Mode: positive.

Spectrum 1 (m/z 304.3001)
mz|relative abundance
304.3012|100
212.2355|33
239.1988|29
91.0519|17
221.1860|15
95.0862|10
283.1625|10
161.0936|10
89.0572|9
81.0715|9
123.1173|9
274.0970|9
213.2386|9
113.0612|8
Best ion formula, uncertain: C21H38N+. Observed at 6.1 min.

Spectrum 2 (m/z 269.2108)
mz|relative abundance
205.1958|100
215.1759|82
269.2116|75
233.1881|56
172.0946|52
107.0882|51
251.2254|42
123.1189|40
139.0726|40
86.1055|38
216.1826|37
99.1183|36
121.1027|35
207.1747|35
Best ion formula, uncertain: C16H29O3+. Some main peaks are unassigned, so the spectrum may be mixed. Observed at 6.2 min.

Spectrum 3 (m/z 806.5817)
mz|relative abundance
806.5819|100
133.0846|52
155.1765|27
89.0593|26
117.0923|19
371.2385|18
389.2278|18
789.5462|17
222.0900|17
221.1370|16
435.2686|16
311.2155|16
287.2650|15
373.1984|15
Small ions: 89.0593 C4H9O2+. Often a marker: 89.0593 (polyethylene glycol unit); isomers are possible. Formula: undetermined. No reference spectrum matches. Observed at 6.4 min.

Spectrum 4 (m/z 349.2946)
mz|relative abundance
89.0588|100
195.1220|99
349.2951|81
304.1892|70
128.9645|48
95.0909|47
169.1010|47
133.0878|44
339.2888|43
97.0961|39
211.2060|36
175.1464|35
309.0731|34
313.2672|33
Formula: undetermined. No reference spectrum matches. Observed at 6.5 min.

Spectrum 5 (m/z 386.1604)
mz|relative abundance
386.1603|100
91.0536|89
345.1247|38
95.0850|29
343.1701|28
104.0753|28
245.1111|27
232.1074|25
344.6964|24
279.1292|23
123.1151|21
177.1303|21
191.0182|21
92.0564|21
Small ions: 95.0850 C7H11+, 91.0536 C7H7+. Often a marker: 91.0536 (benzyl or tropylium); isomers are possible. Formula: undetermined. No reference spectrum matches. Observed at 6.6 min.

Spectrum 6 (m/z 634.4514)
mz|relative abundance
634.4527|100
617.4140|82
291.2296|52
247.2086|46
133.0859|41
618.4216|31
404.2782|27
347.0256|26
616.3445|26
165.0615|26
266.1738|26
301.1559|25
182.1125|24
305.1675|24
Small ions: 133.0859 C6H13O3+. Often a marker: 133.0859 (polyethylene glycol unit); isomers are possible. Formula: undetermined. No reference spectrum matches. Observed at 6.6 min.

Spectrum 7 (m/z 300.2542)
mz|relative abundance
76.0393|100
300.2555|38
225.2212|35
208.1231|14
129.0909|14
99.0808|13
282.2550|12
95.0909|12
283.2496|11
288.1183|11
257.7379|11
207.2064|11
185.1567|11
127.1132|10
Mass differences fit C2H5NO2 to 225.2212. Tentatively Gly-C15:0, CCCCCCCCCCCCCCC(=O)NCC(=O)O or a related isomer (C17H33NO3, [M+H]+). Likely class: Carboxylic acids and derivatives. Estimated probability 0.57. Observed at 6.7 min.

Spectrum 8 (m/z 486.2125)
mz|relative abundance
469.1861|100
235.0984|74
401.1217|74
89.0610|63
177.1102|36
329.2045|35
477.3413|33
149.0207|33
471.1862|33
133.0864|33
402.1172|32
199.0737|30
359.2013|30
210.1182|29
Mass differences fit NH3 to 469.1861. Best ion formula, uncertain: C26H32NO8+. Observed at 6.7 min.

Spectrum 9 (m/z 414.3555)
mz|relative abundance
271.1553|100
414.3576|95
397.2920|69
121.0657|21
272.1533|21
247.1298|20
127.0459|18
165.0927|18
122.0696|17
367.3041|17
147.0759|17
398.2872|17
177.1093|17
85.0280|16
Small ions: 147.0759 C5H11N2O3+, 85.0280 C4H5O2+. Formula: undetermined. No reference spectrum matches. Observed at 6.7 min.

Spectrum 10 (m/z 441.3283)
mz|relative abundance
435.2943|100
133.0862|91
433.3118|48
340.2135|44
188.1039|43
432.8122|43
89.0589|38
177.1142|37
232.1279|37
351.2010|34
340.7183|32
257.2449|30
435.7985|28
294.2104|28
Small ions: 133.0862 C6H13O3+. Often a marker: 133.0862 (polyethylene glycol unit); isomers are possible. Formula: undetermined. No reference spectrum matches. Observed at 6.8 min.

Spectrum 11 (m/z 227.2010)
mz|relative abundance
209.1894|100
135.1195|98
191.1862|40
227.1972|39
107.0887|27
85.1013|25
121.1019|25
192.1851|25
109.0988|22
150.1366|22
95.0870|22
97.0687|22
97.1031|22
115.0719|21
Mass differences fit H2O to 209.1894. Ion formula C14H27O2+; adduct and structure open. Some main peaks are unassigned, so the spectrum may be mixed. Observed at 6.8 min.

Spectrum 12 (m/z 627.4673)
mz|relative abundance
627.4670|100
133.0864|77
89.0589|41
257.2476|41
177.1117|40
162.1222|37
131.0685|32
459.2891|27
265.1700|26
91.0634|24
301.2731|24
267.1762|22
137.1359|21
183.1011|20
Tentatively CCCCCCCCCCCCOCCOCCOCCOCCOCCOCCOCCOCCOCCOCCO or a related isomer (C32H66O11, [M+H]+). Some main peaks are unassigned, so the spectrum may be mixed. Observed at 6.8 min.

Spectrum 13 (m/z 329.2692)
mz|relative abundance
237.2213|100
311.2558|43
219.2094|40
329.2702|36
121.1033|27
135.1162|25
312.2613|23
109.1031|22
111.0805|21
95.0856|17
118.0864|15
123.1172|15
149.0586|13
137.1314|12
Small ions: 123.1172 C9H15+, 118.0864 C5H12NO2+, 111.0805 C7H11O+, 95.0856 C7H11+. Formula: undetermined. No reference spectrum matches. Observed at 7.0 min.

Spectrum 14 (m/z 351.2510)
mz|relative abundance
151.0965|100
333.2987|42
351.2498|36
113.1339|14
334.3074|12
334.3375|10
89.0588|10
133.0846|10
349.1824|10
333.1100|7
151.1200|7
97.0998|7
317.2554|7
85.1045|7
Small ions: 151.0965 C6H15O4+. Formula: undetermined. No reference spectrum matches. Observed at 7.0 min.

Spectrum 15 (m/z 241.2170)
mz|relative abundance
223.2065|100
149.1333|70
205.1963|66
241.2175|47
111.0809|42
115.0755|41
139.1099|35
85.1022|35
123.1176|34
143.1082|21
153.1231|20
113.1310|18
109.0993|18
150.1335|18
Mass differences fit H2O to 223.2065, 2 H2O to 205.1963. Ion formula C15H29O2+; adduct and structure open. Observed at 7.1 min.

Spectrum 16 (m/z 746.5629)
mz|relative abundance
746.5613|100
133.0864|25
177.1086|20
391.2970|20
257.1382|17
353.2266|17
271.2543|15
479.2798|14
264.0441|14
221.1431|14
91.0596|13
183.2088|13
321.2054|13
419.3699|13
Best ion formula, uncertain: C37H80NO13+. The call may need more than this one scan. Observed at 7.1 min.

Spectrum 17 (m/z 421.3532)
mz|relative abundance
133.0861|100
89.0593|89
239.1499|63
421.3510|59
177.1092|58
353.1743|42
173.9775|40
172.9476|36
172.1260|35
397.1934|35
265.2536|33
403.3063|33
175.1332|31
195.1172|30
Best ion formula, uncertain: C23H49O6+. Some main peaks are unassigned, so the spectrum may be mixed. Observed at 7.2 min.

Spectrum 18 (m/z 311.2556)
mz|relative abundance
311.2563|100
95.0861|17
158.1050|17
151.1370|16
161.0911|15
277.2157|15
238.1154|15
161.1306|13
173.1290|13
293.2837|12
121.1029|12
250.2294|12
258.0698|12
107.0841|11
Small ions: 95.0861 C7H11+. Formula: undetermined. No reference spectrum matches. Observed at 7.2 min.

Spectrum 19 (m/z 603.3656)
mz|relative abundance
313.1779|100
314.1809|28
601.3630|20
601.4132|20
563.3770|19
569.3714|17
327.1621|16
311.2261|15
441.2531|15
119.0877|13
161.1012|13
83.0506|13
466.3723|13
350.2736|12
Ion formula C36H52NaO6+; adduct and structure open. Another ion of the same compound would help confirm this. Observed at 7.5 min.

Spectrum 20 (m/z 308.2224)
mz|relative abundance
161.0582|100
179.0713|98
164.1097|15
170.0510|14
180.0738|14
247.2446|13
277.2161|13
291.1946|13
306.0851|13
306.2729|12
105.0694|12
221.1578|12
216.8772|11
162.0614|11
Mass differences fit NH3 to 291.1946. Ion formula C18H30NO3+; adduct and structure open. Observed at 7.5 min.

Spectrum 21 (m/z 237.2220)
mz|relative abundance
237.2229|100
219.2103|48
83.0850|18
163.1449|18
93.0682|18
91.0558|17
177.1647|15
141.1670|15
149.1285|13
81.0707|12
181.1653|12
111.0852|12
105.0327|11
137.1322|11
Mass differences fit H2O to 219.2103. Small ions: 137.1322 C10H17+, 83.0850 C6H11+. Formula: undetermined. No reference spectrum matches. Observed at 7.5 min.

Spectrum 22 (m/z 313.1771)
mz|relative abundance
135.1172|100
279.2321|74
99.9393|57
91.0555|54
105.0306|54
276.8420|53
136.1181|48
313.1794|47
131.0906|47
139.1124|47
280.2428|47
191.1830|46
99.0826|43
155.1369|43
Ion formula C18H26NaO3+; adduct and structure open. Another ion of the same compound would help confirm this. Observed at 7.5 min.

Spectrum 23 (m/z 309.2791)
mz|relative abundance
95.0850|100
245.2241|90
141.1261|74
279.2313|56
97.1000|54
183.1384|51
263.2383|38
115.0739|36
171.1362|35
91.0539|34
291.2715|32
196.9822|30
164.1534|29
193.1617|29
Tentatively the lipid FA 18:2 ethyl ester (C20H36O2, [M+H]+). Observed at 7.5 min.

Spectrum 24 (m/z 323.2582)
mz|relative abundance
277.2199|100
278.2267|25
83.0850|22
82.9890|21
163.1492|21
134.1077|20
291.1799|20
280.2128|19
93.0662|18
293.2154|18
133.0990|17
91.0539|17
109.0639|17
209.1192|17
Best ion formula, uncertain: C20H35O3+. Some main peaks are unassigned, so the spectrum may be mixed. Observed at 7.6 min.

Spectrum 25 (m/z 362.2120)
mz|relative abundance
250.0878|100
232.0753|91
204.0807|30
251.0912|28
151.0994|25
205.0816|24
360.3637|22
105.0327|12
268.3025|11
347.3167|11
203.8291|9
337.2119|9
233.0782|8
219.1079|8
Ion formula C24H28NO2+; adduct and structure open. Observed at 7.6 min.

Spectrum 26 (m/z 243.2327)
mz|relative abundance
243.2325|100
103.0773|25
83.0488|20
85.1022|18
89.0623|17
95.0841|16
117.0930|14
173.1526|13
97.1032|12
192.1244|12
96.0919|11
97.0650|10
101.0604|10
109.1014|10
Best ion formula, uncertain: C15H31O2+. Observed at 7.6 min.

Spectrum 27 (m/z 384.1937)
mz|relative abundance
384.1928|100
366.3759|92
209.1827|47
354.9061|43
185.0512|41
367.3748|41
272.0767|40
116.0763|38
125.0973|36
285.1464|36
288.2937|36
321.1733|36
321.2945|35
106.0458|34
Ion formula C24H27NNaO2+; adduct and structure open. Another ion of the same compound would help confirm this. Some main peaks are unassigned, so the spectrum may be mixed. Observed at 7.6 min.

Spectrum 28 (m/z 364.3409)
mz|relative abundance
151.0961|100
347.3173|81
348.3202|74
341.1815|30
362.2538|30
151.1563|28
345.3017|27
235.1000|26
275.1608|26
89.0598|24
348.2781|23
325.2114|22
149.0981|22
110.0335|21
Best ion formula, uncertain: C20H46NO4+. A better scan would help confirm this. Some main peaks are unassigned, so the spectrum may be mixed. Observed at 7.7 min.

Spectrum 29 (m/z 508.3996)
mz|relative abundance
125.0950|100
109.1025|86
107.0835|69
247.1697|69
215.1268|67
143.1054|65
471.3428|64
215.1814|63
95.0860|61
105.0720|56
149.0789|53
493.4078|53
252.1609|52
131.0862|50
Best ion formula, uncertain: C30H54NO5+. Observed at 7.8 min.

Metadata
Organism: Homo sapiens
Mass spectrometer: maXis
Sample: extract: ethanol-water (1:1); clinical group: healthy; method: C18 reverse phase, ESI positive, maXis; material: skin swab
Study: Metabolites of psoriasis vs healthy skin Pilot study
